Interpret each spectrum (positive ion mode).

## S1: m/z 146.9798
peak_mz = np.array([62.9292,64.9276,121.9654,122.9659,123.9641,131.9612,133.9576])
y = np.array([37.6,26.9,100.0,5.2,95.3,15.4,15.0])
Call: Reads as inorganic or metal-containing ion. Estimated probability 0.80. It comes off at 13.1 min.

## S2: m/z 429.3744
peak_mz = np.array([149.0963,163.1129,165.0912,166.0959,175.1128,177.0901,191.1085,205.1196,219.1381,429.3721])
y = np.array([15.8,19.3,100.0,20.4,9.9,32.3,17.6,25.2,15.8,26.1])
assignment = ["C10H13O+","","C10H13O2+","","","C11H13O2+","","","C14H19O2+","precursor"]
Call: Ion formula probably C29H49O2+. Likely class: Prenol lipids. A better scan would help confirm this. Estimated probability 0.89. It comes off at 10.6 min.
Possible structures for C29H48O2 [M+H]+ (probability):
  C=C(C)CCCC(C)CCCC(C)CCCC1(C)CCc2c(C)c(O)c(C)c(C)c2O1, p=0.30
  C=C(C)C(CCC(C)CCCC(C)C)CCC1(C)CCc2c(C)c(O)c(C)c(C)c2O1, p=0.03
  not listed, p=0.67

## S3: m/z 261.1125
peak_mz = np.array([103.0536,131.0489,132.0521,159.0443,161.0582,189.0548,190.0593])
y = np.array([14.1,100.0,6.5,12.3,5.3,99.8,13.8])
assignment = ["C8H7+ (loss of C7H10O4)","C9H7O+ (loss of C6H10O3)","","C10H7O2+ (loss of C5H10O2)","","C11H9O3+ (loss of C4H8O)",""]
Call: [M+H]+ of C15H16O4; a weak lead is Isomeranzin, COc1ccc2ccc(=O)oc2c1CC(=O)C(C)C or something close to it. Likely class: Coumarins and derivatives. Estimated probability 0.56. It comes off at 11.1 min.
Possible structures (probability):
  Meranzin, COc1ccc2ccc(=O)oc2c1CC(O)C(C)(C)O as [M+H-H2O]+, p=0.13
  Isomeranzin, COc1ccc2ccc(=O)oc2c1CC(=O)C(C)C as [M+H]+, p=0.09
  Meranzin, COc1ccc2ccc(=O)oc2c1CC1OC1(C)C as [M+H]+, p=0.08
  not listed, p=0.70

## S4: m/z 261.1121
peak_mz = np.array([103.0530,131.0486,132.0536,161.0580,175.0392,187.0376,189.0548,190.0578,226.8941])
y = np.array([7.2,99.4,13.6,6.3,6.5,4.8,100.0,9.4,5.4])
assignment = ["","C9H7O+ (loss of C6H10O3)","","","C10H7O3+ (loss of C5H10O)","","C11H9O3+ (loss of C4H8O)","",""]
Call: [M+H]+ of C15H16O4; a weak lead is Isomeranzin, COc1ccc2ccc(=O)oc2c1CC(=O)C(C)C or something close to it. Likely class: Coumarins and derivatives. Estimated probability 0.56. It comes off at 13.3 min.
Possible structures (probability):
  Meranzin, COc1ccc2ccc(=O)oc2c1CC(O)C(C)(C)O as [M+H-H2O]+, p=0.13
  Isomeranzin, COc1ccc2ccc(=O)oc2c1CC(=O)C(C)C as [M+H]+, p=0.09
  Meranzin, COc1ccc2ccc(=O)oc2c1CC1OC1(C)C as [M+H]+, p=0.08
  not listed, p=0.70

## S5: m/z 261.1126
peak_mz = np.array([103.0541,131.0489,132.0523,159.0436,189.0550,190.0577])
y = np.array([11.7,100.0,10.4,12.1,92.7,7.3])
assignment = ["C8H7+ (loss of C7H10O4)","C9H7O+ (loss of C6H10O3)","","C10H7O2+ (loss of C5H10O2)","C11H9O3+ (loss of C4H8O)",""]
Call: [M+H]+ of C15H16O4; a weak lead is Isomeranzin, COc1ccc2ccc(=O)oc2c1CC(=O)C(C)C or something close to it. Likely class: Coumarins and derivatives. Estimated probability 0.56. It comes off at 13.9 min.
Possible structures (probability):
  Meranzin, COc1ccc2ccc(=O)oc2c1CC(O)C(C)(C)O as [M+H-H2O]+, p=0.13
  Isomeranzin, COc1ccc2ccc(=O)oc2c1CC(=O)C(C)C as [M+H]+, p=0.09
  Meranzin, COc1ccc2ccc(=O)oc2c1CC1OC1(C)C as [M+H]+, p=0.08
  not listed, p=0.70

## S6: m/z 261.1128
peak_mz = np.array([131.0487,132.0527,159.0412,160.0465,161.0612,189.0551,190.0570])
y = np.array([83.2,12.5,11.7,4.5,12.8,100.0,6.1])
assignment = ["C9H7O+ (loss of C6H10O3)","","","","","C11H9O3+ (loss of C4H8O)",""]
Call: [M+H]+ of C15H16O4; a weak lead is Isomeranzin, COc1ccc2ccc(=O)oc2c1CC(=O)C(C)C or something close to it. Likely class: Coumarins and derivatives. Estimated probability 0.56. It comes off at 13.2 min.
Possible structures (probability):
  Meranzin, COc1ccc2ccc(=O)oc2c1CC(O)C(C)(C)O as [M+H-H2O]+, p=0.13
  Isomeranzin, COc1ccc2ccc(=O)oc2c1CC(=O)C(C)C as [M+H]+, p=0.09
  Meranzin, COc1ccc2ccc(=O)oc2c1CC1OC1(C)C as [M+H]+, p=0.08
  not listed, p=0.70

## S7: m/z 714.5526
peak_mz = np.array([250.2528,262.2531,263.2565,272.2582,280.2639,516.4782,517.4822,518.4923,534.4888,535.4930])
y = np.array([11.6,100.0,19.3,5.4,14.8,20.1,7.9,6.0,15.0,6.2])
assignment = ["C17H32N+","C18H32N+","","C16H34NO2+","C18H34NO+","C34H62NO2+ (loss of C6H14O7)","","C34H64NO2+ (loss of C6H12O7)","C34H64NO3+ (loss of C6H12O6)",""]
Call: A weak lead: HexCer 34:2;O3, C40H75NO9, [M+H]+. Estimated probability 0.53. It comes off at 10.0 min.

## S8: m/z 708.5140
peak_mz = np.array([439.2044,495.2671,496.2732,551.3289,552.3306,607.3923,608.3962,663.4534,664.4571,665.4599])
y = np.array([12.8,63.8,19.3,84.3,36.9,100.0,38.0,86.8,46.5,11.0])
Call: Neutral losses: C2H7N to 663.4534. Tentative formulas, best first: C51H66NO+ 0.21. It comes off at 11.8 min.

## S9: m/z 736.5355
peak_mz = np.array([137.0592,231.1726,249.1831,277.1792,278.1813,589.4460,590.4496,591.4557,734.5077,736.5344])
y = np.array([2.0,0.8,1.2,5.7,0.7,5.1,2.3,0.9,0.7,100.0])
assignment = ["C8H9O2+","C14H24NaO+","C14H26NaO2+","C17H25O3+","","","","","","precursor"]
Call: A weak lead: HexCer 34:2;O3, C40H75NO9, [M+Na]+. This ion alone may not settle the call. Estimated probability 0.90. It comes off at 10.0 min.

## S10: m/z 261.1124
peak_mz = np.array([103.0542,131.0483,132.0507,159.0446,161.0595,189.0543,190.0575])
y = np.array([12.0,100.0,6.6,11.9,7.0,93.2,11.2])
assignment = ["C8H7+ (loss of C7H10O4)","C9H7O+ (loss of C6H10O3)","","C10H7O2+ (loss of C5H10O2)","C10H9O2+ (loss of C5H8O2)","C11H9O3+ (loss of C4H8O)",""]
Call: [M+H]+ of C15H16O4; a weak lead is Isomeranzin, COc1ccc2ccc(=O)oc2c1CC(=O)C(C)C or something close to it. Likely class: Coumarins and derivatives. Estimated probability 0.56. It comes off at 10.1 min.
Possible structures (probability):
  Meranzin, COc1ccc2ccc(=O)oc2c1CC(O)C(C)(C)O as [M+H-H2O]+, p=0.13
  Isomeranzin, COc1ccc2ccc(=O)oc2c1CC(=O)C(C)C as [M+H]+, p=0.09
  Meranzin, COc1ccc2ccc(=O)oc2c1CC1OC1(C)C as [M+H]+, p=0.08
  not listed, p=0.70

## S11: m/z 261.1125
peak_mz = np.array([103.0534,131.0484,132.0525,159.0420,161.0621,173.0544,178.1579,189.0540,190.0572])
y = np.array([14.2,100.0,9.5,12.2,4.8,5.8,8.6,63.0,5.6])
assignment = ["C8H7+ (loss of C7H10O4)","C9H7O+ (loss of C6H10O3)","","","","","","C11H9O3+ (loss of C4H8O)",""]
Call: [M+H]+ of C15H16O4; a weak lead is Isomeranzin, COc1ccc2ccc(=O)oc2c1CC(=O)C(C)C or something close to it. Likely class: Coumarins and derivatives. Estimated probability 0.56. It comes off at 12.7 min.
Possible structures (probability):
  Meranzin, COc1ccc2ccc(=O)oc2c1CC(O)C(C)(C)O as [M+H-H2O]+, p=0.13
  Isomeranzin, COc1ccc2ccc(=O)oc2c1CC(=O)C(C)C as [M+H]+, p=0.09
  Meranzin, COc1ccc2ccc(=O)oc2c1CC1OC1(C)C as [M+H]+, p=0.08
  not listed, p=0.70

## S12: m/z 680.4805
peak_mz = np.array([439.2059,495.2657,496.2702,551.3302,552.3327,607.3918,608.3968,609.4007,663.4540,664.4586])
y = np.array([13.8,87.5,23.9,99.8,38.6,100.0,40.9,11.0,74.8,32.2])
assignment = ["","C30H40O4P+ (loss of C12H27N)","","","","C38H56O4P+ (loss of C4H11N)","","","C42H64O4P+ (loss of NH3)",""]
Call: [M+NH4]+ of C42H63O4P, probably Tris(2,4-di-tert-butylphenyl)phosphate, CC(C)(C)c1ccc(OP(=O)(Oc2ccc(C(C)(C)C)cc2C(C)(C)C)Oc2ccc(C(C)(C)C)cc2C(C)(C)C)c(C(C)(C)C)c1. Likely class: Organic phosphoric acids and derivatives. Estimated probability 0.80. It comes off at 11.8 min.
Possible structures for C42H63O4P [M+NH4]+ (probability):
  Tris(2,4-di-tert-butylphenyl)phosphate, CC(C)(C)c1ccc(OP(=O)(Oc2ccc(C(C)(C)C)cc2C(C)(C)C)Oc2ccc(C(C)(C)C)cc2C(C)(C)C)c(C(C)(C)C)c1, p=0.80
  not listed, p=0.20

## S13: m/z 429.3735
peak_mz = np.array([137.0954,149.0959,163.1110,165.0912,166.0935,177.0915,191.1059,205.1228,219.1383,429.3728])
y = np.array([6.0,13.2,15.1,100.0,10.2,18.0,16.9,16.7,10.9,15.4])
assignment = ["C9H13O+","C10H13O+","C11H15O+","C10H13O2+","","C11H13O2+","C12H15O2+","C13H17O2+","C14H19O2+","precursor"]
Call: Likely formula C29H48O2 ([M+H]+, ion C29H49O2+). Likely class: Prenol lipids. Estimated probability 0.73. It comes off at 10.7 min.
Possible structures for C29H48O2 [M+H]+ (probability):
  C=C(C)CCCC(C)CCCC(C)CCCC1(C)CCc2c(C)c(O)c(C)c(C)c2O1, p=0.30
  C=C(C)C(CCC(C)CCCC(C)C)CCC1(C)CCc2c(C)c(O)c(C)c(C)c2O1, p=0.03
  not listed, p=0.67

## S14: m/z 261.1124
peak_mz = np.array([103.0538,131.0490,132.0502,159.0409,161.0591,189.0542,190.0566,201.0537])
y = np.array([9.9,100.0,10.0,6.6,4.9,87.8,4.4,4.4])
assignment = ["C8H7+ (loss of C7H10O4)","C9H7O+ (loss of C6H10O3)","","","C10H9O2+ (loss of C5H8O2)","C11H9O3+ (loss of C4H8O)","","C12H9O3+ (loss of C3H8O)"]
Call: [M+H]+ of C15H16O4; a weak lead is Isomeranzin, COc1ccc2ccc(=O)oc2c1CC(=O)C(C)C or something close to it. Likely class: Coumarins and derivatives. Estimated probability 0.56. It comes off at 12.2 min.
Possible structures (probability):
  Meranzin, COc1ccc2ccc(=O)oc2c1CC(O)C(C)(C)O as [M+H-H2O]+, p=0.13
  Isomeranzin, COc1ccc2ccc(=O)oc2c1CC(=O)C(C)C as [M+H]+, p=0.09
  Meranzin, COc1ccc2ccc(=O)oc2c1CC1OC1(C)C as [M+H]+, p=0.08
  not listed, p=0.70

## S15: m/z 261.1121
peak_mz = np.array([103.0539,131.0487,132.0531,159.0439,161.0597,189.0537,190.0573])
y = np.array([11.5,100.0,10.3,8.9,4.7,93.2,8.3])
assignment = ["C8H7+ (loss of C7H10O4)","C9H7O+ (loss of C6H10O3)","","C10H7O2+ (loss of C5H10O2)","C10H9O2+ (loss of C5H8O2)","C11H9O3+ (loss of C4H8O)",""]
Call: [M+H]+ of C15H16O4; a weak lead is Isomeranzin, COc1ccc2ccc(=O)oc2c1CC(=O)C(C)C or something close to it. Likely class: Coumarins and derivatives. Estimated probability 0.56. It comes off at 9.5 min.
Possible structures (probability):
  Meranzin, COc1ccc2ccc(=O)oc2c1CC(O)C(C)(C)O as [M+H-H2O]+, p=0.13
  Isomeranzin, COc1ccc2ccc(=O)oc2c1CC(=O)C(C)C as [M+H]+, p=0.09
  Meranzin, COc1ccc2ccc(=O)oc2c1CC1OC1(C)C as [M+H]+, p=0.08
  not listed, p=0.70

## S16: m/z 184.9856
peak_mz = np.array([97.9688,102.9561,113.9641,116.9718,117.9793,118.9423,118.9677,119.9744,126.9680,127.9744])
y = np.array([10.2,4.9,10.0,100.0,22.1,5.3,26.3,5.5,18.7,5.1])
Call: Reads as inorganic or metal-containing ion. Estimated probability 0.80. It comes off at 13.2 min.

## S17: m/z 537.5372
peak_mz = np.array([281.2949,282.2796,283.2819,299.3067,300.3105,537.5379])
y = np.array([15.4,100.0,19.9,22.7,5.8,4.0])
assignment = ["C18H37N2+","C18H36NO+","","","","precursor"]
Call: [M+H]+ of C34H68N2O2; a weak lead is N-[2-(hexadecanoylamino)ethyl]hexadecanamide, CCCCCCCCCCCCCCCC(=O)NCCNC(=O)CCCCCCCCCCCCCCC or something close to it. Likely class: Fatty Acyls. Estimated probability 0.68. It comes off at 12.0 min.
Possible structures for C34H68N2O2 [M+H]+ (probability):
  N-[2-(hexadecanoylamino)ethyl]hexadecanamide, CCCCCCCCCCCCCCCC(=O)NCCNC(=O)CCCCCCCCCCCCCCC, p=0.68
  not listed, p=0.32

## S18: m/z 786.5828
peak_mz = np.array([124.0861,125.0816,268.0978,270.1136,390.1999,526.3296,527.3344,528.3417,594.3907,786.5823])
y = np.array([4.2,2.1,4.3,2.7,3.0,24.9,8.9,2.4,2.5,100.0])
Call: Fragments with one fitting formula: 125.0816 C5H9N4+, 124.0861 C6H10N3+. It comes off at 11.8 min.

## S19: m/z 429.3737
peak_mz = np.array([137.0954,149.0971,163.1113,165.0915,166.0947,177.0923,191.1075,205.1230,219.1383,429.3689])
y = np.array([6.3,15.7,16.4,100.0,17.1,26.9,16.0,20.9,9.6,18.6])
assignment = ["C9H13O+","","C11H15O+","C10H13O2+","","","","","C14H19O2+","precursor"]
Call: Composition C29H49O2+; not identified further. Likely class: Prenol lipids. A better scan would help confirm this. Estimated probability 0.94. It comes off at 10.7 min.
Possible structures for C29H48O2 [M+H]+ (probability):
  C=C(C)CCCC(C)CCCC(C)CCCC1(C)CCc2c(C)c(O)c(C)c(C)c2O1, p=0.30
  C=C(C)C(CCC(C)CCCC(C)C)CCC1(C)CCc2c(C)c(O)c(C)c(C)c2O1, p=0.03
  not listed, p=0.67

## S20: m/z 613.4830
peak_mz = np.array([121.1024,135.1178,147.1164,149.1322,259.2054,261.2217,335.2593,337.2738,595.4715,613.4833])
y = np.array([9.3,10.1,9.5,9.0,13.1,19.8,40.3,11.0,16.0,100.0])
assignment = ["","","C11H15+","C11H17+","C18H27O+","C18H29O+","","C21H37O3+","C39H63O4+ (loss of H2O)","precursor"]
Call: Composition C39H65O5+; not identified further. Likely class: Glycerolipids. Estimated probability 1.00. It comes off at 10.1 min.

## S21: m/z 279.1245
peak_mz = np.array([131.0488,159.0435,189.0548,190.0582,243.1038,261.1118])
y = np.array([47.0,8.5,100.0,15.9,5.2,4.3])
assignment = ["C9H7O+ (loss of C6H12O4)","C10H7O2+ (loss of C5H12O3)","C11H9O3+ from *Cc1c(OC)ccc2ccc(=O)oc12","","","C15H17O4+ (loss of H2O)"]
Call: [M+H]+ of C15H18O5, probably Meranzin, COc1ccc2ccc(=O)oc2c1CC(O)C(C)(C)O. Likely class: Coumarins and derivatives. Estimated probability 0.85. It comes off at 13.6 min.
Possible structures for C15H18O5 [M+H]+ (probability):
  Meranzin, COc1ccc2ccc(=O)oc2c1CC(O)C(C)(C)O, p=0.85
  not listed, p=0.15

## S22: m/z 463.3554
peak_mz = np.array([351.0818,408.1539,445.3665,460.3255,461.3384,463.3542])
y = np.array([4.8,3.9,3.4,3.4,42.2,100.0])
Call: Ion formula probably C30H48NaO2+. It comes off at 9.2 min.

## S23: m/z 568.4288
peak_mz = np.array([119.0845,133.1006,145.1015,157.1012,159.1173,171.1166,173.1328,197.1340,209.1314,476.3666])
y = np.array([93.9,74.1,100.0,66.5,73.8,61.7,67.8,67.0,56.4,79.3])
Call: Fragments with one fitting formula: 173.1328 C13H17+, 171.1166 C13H15+, 159.1173 C12H15+, 157.1012 C12H13+, 145.1015 C11H13+, 133.1006 C10H13+. It comes off at 9.7 min.

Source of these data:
Source given for the study: food metagenome
MS platform: maXis
Preparation in this study: Standard ethanol extraction; C18 reversed-phase UHPLC; Bruker maXis Impact QTOF, positive polarity data-dependent LC-MS/MS.
Method: dilution 1x
Extract: ethanol
Data set: GFOP - Food - Plate16 fruit/veg
Tags: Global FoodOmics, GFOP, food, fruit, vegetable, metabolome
